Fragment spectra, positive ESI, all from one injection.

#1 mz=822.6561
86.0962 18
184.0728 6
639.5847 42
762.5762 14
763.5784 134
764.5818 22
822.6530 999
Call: Losses from the precursor: C3H9N to 763.5784. Small ions: 86.0962 C5H12N+. Eluted at 64.1 min.

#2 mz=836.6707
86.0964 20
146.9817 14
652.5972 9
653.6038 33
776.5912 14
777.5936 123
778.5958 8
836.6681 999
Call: Ion formula probably C47H93N2NaO6P+. The selected precursor is its M+1 isotope peak. Eluted at 64.8 min.

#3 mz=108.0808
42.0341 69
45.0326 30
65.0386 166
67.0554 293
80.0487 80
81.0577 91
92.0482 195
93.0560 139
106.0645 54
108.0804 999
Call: Ion formula probably C7H10N+. The call may need more than this one scan. Eluted at 64.8 min.

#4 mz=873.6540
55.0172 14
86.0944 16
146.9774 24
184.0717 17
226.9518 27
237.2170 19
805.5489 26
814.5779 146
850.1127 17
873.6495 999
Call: The ion is C50H92NNaO7P+. The selected precursor is its M+1 isotope peak. Eluted at 64.9 min.

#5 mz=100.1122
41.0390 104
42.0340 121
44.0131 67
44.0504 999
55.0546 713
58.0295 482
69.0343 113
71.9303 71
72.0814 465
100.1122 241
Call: The ion is C6H14N+. A better scan would help confirm this. Eluted at 65.3 min.

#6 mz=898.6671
95.0847 13 C7H11+
138.1346 20
715.5998 28
780.3278 15
830.5524 14
839.5885 146 C49H85NaO7P+ loss of C3H9N
840.6013 41 C49H86NaO7P+•
864.0927 12
882.7306 16
898.6642 999 precursor
Call: Likely formula C52H94NO7P ([M+Na]+, ion C52H94NNaO7P+). Class: Glycerophospholipids. A better scan would help confirm this. (p = 0.90). Eluted at 65.3 min.

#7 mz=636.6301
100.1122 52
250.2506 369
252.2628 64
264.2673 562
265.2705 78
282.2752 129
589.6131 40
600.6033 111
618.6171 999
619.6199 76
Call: Losses from the precursor: H2O to 618.6171. Small ions: 100.1122 C6H14N+. Eluted at 65.6 min.

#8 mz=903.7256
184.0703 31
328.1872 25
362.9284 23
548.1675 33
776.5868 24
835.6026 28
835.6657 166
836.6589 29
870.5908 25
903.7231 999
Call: Losses from the precursor: C5H8 to 835.6657. Eluted at 65.6 min.

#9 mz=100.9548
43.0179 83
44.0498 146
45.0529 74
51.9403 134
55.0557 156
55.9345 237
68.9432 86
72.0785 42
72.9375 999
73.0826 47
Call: Losses from the precursor: CH3NO to 55.9345. Eluted at 65.7 min.

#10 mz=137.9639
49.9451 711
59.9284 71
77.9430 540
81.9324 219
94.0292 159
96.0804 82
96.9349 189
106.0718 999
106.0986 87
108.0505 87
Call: Losses from the precursor: C2H4O2 to 77.9430. Eluted at 65.7 min.

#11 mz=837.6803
86.0983 16
146.9793 21
430.9100 14
505.1842 27
654.6169 40
655.6317 13
778.3690 15
778.6053 144 C44H86NNaO6P+ loss of C3H9N
779.6183 21
837.6806 999 precursor
Call: Likely formula C47H95N2O6P ([M+Na]+, ion C47H95N2NaO6P+). (p = 0.88). Eluted at 65.8 min.

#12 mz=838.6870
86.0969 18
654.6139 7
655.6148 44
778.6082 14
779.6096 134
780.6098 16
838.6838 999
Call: Ion formula probably C47H95N2NaO6P+. The selected precursor is its M+1 isotope peak. Eluted at 66.1 min.

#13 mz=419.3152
43.0544 191 C3H7+
57.0698 342 C4H9+
58.0725 127
71.0859 999 C5H11+
72.0885 116
85.1019 796 C6H13+
93.0702 70 C7H9+
135.1159 104 C10H15+
149.0229 458 C8H5O3+
419.3161 206 precursor
Call: [M+H]+ of C26H42O4; a weak lead is Diisononyl phthalate, CC(C)CCCCCCOC(=O)c1ccccc1C(=O)OCCCCCCC(C)C or something close to it. (p = 0.67). Eluted at 66.2 min.
Structure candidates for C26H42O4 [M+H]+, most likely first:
Diisononyl phthalate, CC(C)CCCCCCOC(=O)c1ccccc1C(=O)OCCCCCCC(C)C (0.67)
Bis(3,5,5-trimethylhexyl) phthalate, CC(CCOC(=O)c1ccccc1C(=O)OCCC(C)CC(C)(C)C)CC(C)(C)C (0.08)
not listed (0.25)

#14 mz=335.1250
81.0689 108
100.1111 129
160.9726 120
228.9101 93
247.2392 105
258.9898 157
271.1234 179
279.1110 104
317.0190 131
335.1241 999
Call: Small ions: 100.1111 C6H14N+, 81.0689 C6H9+. Eluted at 66.3 min.

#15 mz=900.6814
46.0630 24
57.0687 13
86.0959 33 C5H12N+
134.1087 15
628.7458 22
695.6334 9
832.5716 15
841.6069 110 C49H87NaO7P+ loss of C3H9N
842.5981 36 C48H86NNaO7P+ loss of C4H10
900.6797 999 precursor
Call: Tentatively the lipid PC O-44:5 (C52H96NO7P, [M+Na]+). (p = 0.52). Eluted at 66.7 min.

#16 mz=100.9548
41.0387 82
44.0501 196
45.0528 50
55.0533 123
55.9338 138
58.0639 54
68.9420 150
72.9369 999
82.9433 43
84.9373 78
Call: Losses from the precursor: CH3NO to 55.9338. Eluted at 66.9 min.

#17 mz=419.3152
43.0552 135
57.0699 851 C4H9+
64.9781 83
71.0859 746 C5H11+
85.1013 818 C6H13+
149.0240 999
301.8036 78
324.8110 75
339.1963 60
399.1727 67
Call: Ion formula probably C26H43O4+. The call may need more than this one scan. (p = 0.71). Eluted at 67.6 min.

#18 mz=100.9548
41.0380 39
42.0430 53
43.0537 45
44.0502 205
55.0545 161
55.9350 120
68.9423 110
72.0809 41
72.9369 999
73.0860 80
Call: No annotation. Eluted at 68.3 min.

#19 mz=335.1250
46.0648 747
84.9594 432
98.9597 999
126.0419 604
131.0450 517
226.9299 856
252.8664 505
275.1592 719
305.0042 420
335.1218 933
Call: Small ions: 46.0648 C2H8N+. Eluted at 68.6 min.

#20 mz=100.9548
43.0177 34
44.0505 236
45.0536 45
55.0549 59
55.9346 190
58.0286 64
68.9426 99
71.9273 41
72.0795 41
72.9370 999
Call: No annotation. Eluted at 69.1 min.

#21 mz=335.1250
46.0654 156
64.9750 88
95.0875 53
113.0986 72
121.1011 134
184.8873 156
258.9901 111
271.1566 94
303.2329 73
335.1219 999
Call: Small ions: 121.1011 C9H13+, 46.0654 C2H8N+. Eluted at 69.2 min.

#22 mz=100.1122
41.0389 58 C3H5+ loss of C3H9N
44.0503 999 C2H6N+ loss of C4H8
55.0546 405 C4H7+ loss of C2H7N
58.0285 381
69.0334 117
71.9275 106
72.0810 588 C4H10N+ loss of C2H4
72.9368 51
83.0834 53
100.1119 288 precursor
Call: Ion formula probably C6H14N+. The call may need more than this one scan. (p = 0.80). Eluted at 69.3 min.
Structure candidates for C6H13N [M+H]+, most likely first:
CC1CCCCN1 (0.09)
Cyclohexylamine, NC1CCCCC1 (0.05)
not listed (0.86)

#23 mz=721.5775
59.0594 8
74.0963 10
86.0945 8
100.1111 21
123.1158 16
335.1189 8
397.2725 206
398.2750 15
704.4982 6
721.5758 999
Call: Small ions: 123.1158 C9H15+, 100.1111 C6H14N+. Eluted at 69.3 min.

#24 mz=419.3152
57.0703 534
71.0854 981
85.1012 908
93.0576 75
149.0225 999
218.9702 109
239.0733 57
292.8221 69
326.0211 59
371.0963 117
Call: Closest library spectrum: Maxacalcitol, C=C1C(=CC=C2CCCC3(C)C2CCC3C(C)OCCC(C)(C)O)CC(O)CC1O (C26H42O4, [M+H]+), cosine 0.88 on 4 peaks; too weak to name it. Tentative formulas, best first: C26H43O4+ (score 0.84, explains 52%). Top candidate: [M+H]+ of C26H42O4. Under C26H43O4+: assigned ions: 149.0225 C8H5O3+, 85.1012 C6H13+, 71.0854 C5H11+, 57.0703 C4H9+. Eluted at 69.5 min.

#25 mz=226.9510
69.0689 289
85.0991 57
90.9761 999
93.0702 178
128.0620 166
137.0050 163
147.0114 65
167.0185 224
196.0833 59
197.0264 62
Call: Unknown. Eluted at 69.8 min.

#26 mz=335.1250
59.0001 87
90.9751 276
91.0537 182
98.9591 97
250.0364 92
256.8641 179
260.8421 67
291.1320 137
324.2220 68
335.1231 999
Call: Ion formula probably C19H20NaO4+. Eluted at 69.8 min.

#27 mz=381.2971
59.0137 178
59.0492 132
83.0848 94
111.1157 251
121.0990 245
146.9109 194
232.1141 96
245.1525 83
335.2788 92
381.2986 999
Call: Small ions: 111.1157 C8H15+, 83.0848 C6H11+, 59.0492 C3H7O+. Eluted at 70.0 min.

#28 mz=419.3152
56.0568 58
57.0700 335 C4H9+
64.9762 52
71.0854 999 C5H11+
85.1010 241 C6H13+
86.1036 52
141.0922 56
149.0230 622 C8H5O3+
223.0673 52
237.0769 72
Call: Ion formula probably C26H43O4+. The call may need more than this one scan. (p = 0.70). Eluted at 70.1 min.

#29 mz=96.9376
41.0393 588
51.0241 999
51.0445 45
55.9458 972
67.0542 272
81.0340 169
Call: Unassigned. Eluted at 70.2 min.

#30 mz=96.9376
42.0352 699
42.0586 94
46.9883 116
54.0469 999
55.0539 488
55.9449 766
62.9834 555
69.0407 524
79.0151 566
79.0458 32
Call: Reads as inorganic or metal-containing ion. A better scan would help confirm this. (p = 0.78). Eluted at 70.8 min.

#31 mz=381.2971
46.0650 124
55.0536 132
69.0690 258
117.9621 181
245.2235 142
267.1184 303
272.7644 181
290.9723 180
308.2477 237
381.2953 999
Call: Small ions: 69.0690 C5H9+, 55.0536 C4H7+, 46.0650 C2H8N+. Eluted at 70.9 min.

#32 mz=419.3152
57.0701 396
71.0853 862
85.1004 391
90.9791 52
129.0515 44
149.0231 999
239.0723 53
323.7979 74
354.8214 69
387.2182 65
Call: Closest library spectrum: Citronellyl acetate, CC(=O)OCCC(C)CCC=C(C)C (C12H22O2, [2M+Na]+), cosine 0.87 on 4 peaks; too weak to name it. Tentative formulas, best first: C26H43O4+ (score 0.84, explains 52%). Top candidate: [M+H]+ of C26H42O4. Under C26H43O4+: fragments: 149.0231 C8H5O3+, 85.1004 C6H13+, 71.0853 C5H11+, 57.0701 C4H9+. Eluted at 71.5 min.

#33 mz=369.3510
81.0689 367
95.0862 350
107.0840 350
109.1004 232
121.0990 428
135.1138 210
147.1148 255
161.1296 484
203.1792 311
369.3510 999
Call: The ion is C27H45+. A better scan would help confirm this. Eluted at 71.5 min.

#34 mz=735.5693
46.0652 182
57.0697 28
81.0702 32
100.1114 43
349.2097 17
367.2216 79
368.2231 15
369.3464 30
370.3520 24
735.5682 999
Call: Small ions: 100.1114 C6H14N+, 81.0702 C6H9+, 57.0697 C4H9+, 46.0652 C2H8N+. Eluted at 71.7 min.

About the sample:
Organism: Homo sapiens
MS platform: 6545 Q-TOF LC/MS
Study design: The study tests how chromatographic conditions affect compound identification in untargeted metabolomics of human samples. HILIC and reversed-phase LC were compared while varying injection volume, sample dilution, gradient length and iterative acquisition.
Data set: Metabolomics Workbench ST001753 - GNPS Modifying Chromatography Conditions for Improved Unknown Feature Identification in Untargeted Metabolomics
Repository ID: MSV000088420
